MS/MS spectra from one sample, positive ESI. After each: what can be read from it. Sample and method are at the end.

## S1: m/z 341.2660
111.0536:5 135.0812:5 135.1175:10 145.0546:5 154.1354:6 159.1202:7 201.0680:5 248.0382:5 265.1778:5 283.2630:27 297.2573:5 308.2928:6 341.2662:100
Fragments with one fitting formula: 135.1175 C10H15+. Ranked ion formulas (unconfirmed): C20H37O4+ (41% of fragment height). Eluted at 403 s.

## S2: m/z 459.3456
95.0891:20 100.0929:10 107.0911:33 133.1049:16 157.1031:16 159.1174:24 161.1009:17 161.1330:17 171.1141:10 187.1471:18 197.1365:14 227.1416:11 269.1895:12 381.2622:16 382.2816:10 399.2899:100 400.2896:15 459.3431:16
Composition C29H47O4+; not identified further. Eluted at 406 s.

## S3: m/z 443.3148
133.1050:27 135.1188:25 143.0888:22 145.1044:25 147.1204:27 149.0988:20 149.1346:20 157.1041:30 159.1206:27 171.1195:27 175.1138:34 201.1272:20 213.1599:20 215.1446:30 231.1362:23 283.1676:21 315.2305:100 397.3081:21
Unassigned. Eluted at 411 s.

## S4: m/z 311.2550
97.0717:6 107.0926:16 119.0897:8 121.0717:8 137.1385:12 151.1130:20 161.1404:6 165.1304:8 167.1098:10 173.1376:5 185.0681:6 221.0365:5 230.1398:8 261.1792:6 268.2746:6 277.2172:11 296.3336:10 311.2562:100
Fragments with one fitting formula: 161.1404 C6H17N4O+. Eluted at 424 s.

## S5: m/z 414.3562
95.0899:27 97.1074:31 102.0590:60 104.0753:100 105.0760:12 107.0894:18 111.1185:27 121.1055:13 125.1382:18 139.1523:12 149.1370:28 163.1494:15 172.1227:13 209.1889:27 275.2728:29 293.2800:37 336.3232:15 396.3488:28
Neutral losses: H2O to 396.3488. Composition C24H48NO4+; not identified further. Much of the strong signal is not assigned to this ion. Eluted at 448 s.

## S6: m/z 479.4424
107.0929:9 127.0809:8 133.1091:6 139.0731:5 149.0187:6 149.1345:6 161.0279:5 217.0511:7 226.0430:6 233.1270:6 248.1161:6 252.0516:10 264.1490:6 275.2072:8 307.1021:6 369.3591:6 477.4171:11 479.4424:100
Ion formula probably C29H60NaO3+. This ion alone may not settle the call. Eluted at 540 s.

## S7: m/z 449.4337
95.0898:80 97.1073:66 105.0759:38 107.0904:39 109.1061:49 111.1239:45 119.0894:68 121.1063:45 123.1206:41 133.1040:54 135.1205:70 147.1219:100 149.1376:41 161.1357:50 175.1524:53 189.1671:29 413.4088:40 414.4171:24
Ion formula probably C30H57O2+. This ion alone may not settle the call. Much of the strong signal is not assigned to this ion. Eluted at 562 s.

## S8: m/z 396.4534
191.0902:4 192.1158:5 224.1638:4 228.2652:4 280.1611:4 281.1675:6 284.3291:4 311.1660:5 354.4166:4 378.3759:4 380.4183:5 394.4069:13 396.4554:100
Ion formula probably C27H58N+. This scan alone may not settle the call. Eluted at 621 s.

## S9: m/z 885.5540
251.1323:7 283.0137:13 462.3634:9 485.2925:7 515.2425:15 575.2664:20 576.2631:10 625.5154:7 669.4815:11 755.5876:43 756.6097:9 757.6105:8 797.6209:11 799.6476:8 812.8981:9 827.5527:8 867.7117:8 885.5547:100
Ion formula probably C55H73N4O6+. This ion alone may not settle the call. Eluted at 667 s.

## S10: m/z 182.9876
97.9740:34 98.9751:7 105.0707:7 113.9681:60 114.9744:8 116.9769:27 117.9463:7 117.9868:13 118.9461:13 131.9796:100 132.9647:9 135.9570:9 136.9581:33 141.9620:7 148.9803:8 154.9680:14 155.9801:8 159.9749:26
Reads as inorganic or metal-containing ion. Eluted at 766 s.

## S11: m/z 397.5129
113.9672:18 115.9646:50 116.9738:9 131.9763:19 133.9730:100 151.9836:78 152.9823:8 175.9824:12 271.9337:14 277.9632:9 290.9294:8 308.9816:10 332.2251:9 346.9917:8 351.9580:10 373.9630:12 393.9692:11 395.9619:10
Reads as inorganic or metal-containing ion. Eluted at 772 s.

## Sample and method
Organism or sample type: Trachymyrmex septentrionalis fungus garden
Acquired on: maXis
Study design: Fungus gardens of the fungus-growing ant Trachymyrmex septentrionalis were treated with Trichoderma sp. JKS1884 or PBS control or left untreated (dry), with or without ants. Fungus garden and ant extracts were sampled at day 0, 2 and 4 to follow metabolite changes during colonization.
Extract: dichloromethane:methanol 2:1
Treatment: untreated (dry)
Material: fungus garden
Time: day 2
Project: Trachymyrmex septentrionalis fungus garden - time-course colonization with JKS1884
